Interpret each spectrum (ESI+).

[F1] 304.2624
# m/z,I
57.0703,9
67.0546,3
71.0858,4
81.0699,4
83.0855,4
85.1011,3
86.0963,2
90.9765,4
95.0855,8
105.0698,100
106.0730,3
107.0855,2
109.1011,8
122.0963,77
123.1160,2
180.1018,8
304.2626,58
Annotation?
Likely Phenylethylamide 303.3, CCCCCCCCCCCC(=O)NCCc1ccccc1 or a close isomer (C20H33NO, [M+H]+). Estimated probability 0.77. RT 7.3 min.
Fragment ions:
304.2626 precursor
122.0963 C8H12N+
109.1011 C8H13+
105.0698 C8H9+
95.0855 C7H11+
81.0699 C6H9+
71.0858 C5H11+
57.0703 C4H9+
Chance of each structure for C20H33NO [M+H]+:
Phenylethylamide 303.3, CCCCCCCCCCCC(=O)NCCc1ccccc1, p=77%
other, p=23%

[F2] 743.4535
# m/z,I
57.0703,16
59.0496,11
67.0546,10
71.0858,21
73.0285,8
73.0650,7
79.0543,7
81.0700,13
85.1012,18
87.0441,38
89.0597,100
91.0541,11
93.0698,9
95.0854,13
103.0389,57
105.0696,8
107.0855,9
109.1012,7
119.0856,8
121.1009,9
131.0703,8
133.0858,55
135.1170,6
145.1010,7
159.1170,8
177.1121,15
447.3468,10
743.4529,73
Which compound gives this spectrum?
By mass alone: 159.1170 C12H15+, 145.1010 C11H13+, 135.1170 C10H15+, 133.0858 C6H13O3+, 131.0703 C6H11O3+, 121.1009 C9H13+, 119.0856 C9H11+, 109.1012 C8H13+, 107.0855 C8H11+, 105.0696 C8H9+, 103.0389 C4H7O3+, 95.0854 C7H11+, 93.0698 C7H9+, 91.0541 C7H7+, 89.0597 C4H9O2+, 87.0441 C4H7O2+, 85.1012 C6H13+, 81.0700 C6H9+, 79.0543 C6H7+, 73.0650 C4H9O+, 73.0285 C3H5O2+, 71.0858 C5H11+, 67.0546 C5H7+, 59.0496 C3H7O+, 57.0703 C4H9+. Possible markers: 133.0858 (polyethylene glycol unit), 89.0597 (polyethylene glycol unit). Formula candidates: C39H67O13+, score 0.18. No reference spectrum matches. RT 7.1 min.

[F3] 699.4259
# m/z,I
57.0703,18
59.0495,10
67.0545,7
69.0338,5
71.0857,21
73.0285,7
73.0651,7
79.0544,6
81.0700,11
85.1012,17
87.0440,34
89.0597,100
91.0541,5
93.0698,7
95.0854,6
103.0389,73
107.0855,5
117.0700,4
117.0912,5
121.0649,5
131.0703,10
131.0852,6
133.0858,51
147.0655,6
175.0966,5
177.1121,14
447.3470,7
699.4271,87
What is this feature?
By mass alone: 133.0858 C6H13O3+, 131.0852 C10H11+, 131.0703 C6H11O3+, 121.0649 C8H9O+, 117.0912 C6H13O2+, 103.0389 C4H7O3+, 95.0854 C7H11+, 93.0698 C7H9+, 91.0541 C7H7+, 89.0597 C4H9O2+, 87.0440 C4H7O2+, 85.1012 C6H13+, 81.0700 C6H9+, 79.0544 C6H7+, 73.0651 C4H9O+, 73.0285 C3H5O2+, 71.0857 C5H11+, 67.0545 C5H7+, 59.0495 C3H7O+, 57.0703 C4H9+. Possible markers: 133.0858 (polyethylene glycol unit), 89.0597 (polyethylene glycol unit). Formula candidates: C32H63N2O14+, score 0.12. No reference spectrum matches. RT 7.1 min.

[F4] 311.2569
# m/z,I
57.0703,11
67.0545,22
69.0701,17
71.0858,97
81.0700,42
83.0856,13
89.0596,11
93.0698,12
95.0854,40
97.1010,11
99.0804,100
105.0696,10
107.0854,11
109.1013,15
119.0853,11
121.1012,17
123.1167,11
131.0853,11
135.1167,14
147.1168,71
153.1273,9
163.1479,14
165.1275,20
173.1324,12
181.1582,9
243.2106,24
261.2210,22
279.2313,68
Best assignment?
A weak lead: FA 18:2;O methyl ester, C19H34O3, [M+H]+. Estimated probability 0.65. RT 7.6 min.
Fragment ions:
279.2313 C18H31O2+
261.2210 C18H29O+
243.2106 C18H27+
181.1582 C12H21O+
165.1275 C11H17O+
163.1479 C12H19+
153.1273 C10H17O+
147.1168 C11H15+
135.1167 C10H15+
131.0853 C10H11+
123.1167 C9H15+
121.1012 C9H13+
119.0853 C9H11+
109.1013 C8H13+
107.0854 C8H11+
105.0696 C8H9+
99.0804 C6H11O+
97.1010 C7H13+
95.0854 C7H11+
93.0698 C7H9+
83.0856 C6H11+
81.0700 C6H9+
71.0858 C5H11+
69.0701 C5H9+
67.0545 C5H7+
57.0703 C4H9+

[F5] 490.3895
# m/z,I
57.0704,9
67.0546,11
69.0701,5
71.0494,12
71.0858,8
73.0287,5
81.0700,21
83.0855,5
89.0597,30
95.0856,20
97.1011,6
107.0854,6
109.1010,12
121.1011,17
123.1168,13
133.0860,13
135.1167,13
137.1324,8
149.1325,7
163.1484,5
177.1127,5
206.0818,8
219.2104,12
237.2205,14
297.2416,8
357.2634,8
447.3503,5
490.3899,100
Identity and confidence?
Ion formula probably C30H52NO4+. Estimated probability 0.84. RT 7.8 min.
Fragment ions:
490.3899 precursor
297.2416 C18H33O3+
237.2205 C16H29O+
219.2104 C16H27+
206.0818 C11H12NO3+
163.1484 C12H19+
149.1325 C11H17+
137.1324 C10H17+
135.1167 C10H15+
123.1168 C9H15+
121.1011 C9H13+
109.1010 C8H13+
107.0854 C8H11+
97.1011 C7H13+
95.0856 C7H11+
83.0855 C6H11+
81.0700 C6H9+
73.0287 C3H5O2+
71.0858 C5H11+
71.0494 C4H7O+
69.0701 C5H9+
67.0546 C5H7+
57.0704 C4H9+

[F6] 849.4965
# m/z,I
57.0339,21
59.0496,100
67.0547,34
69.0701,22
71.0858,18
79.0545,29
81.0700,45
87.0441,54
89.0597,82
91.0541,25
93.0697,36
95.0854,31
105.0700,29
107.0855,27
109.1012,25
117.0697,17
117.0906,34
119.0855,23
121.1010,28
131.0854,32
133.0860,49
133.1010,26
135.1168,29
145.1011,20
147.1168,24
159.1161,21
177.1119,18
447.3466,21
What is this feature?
By mass alone: 159.1161 C12H15+, 147.1168 C11H15+, 145.1011 C11H13+, 135.1168 C10H15+, 133.1010 C10H13+, 133.0860 C6H13O3+, 131.0854 C10H11+, 121.1010 C9H13+, 119.0855 C9H11+, 117.0697 C9H9+, 109.1012 C8H13+, 107.0855 C8H11+, 105.0700 C8H9+, 95.0854 C7H11+, 93.0697 C7H9+, 91.0541 C7H7+, 89.0597 C4H9O2+, 87.0441 C4H7O2+, 81.0700 C6H9+, 79.0545 C6H7+, 71.0858 C5H11+, 69.0701 C5H9+, 67.0547 C5H7+, 59.0496 C3H7O+, 57.0339 C3H5O+. Possible markers: 133.0860 (polyethylene glycol unit), 91.0541 (benzyl or tropylium), 89.0597 (polyethylene glycol unit). No formula scored well. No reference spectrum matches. RT 8.2 min.

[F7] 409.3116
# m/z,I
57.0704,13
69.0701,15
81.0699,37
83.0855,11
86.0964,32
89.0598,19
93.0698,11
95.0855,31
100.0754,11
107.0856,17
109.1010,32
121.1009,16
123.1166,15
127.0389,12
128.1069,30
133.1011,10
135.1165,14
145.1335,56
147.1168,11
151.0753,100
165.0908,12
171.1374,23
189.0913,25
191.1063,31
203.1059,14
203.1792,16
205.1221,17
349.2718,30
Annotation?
By mass alone: 147.1168 C11H15+, 145.1335 C7H17N2O+, 135.1165 C10H15+, 133.1011 C10H13+, 128.1069 C7H14NO+, 127.0389 C6H7O3+, 123.1166 C9H15+, 121.1009 C9H13+, 109.1010 C8H13+, 107.0856 C8H11+, 95.0855 C7H11+, 93.0698 C7H9+, 89.0598 C4H9O2+, 86.0964 C5H12N+, 83.0855 C6H11+, 81.0699 C6H9+, 69.0701 C5H9+, 57.0704 C4H9+. Possible markers: 89.0598 (polyethylene glycol unit), 86.0964 (leucine or isoleucine immonium). No formula scored well. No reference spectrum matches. RT 7.6 min.

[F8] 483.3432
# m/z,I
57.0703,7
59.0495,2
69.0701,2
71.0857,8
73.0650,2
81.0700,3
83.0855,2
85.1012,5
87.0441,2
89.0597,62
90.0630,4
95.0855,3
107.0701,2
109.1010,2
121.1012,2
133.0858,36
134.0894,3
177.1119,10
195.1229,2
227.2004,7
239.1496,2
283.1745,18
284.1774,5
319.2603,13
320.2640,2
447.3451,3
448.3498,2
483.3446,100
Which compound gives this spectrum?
By mass alone: 133.0858 C6H13O3+, 89.0597 C4H9O2+, 85.1012 C6H13+, 71.0857 C5H11+, 57.0703 C4H9+. Possible markers: 133.0858 (polyethylene glycol unit), 89.0597 (polyethylene glycol unit). Formula candidates: C24H52O7P+, score 0.25. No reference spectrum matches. RT 7.2 min.

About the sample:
Organism: Homo sapiens
Acquired on: Q Exactive
Study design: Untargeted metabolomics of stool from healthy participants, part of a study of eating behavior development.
This injection: method: C18 RP-UHPLC, Q Exactive, positive mode; material: stool; clinical group: healthy; extract: ethanol-water (9:1)
Study: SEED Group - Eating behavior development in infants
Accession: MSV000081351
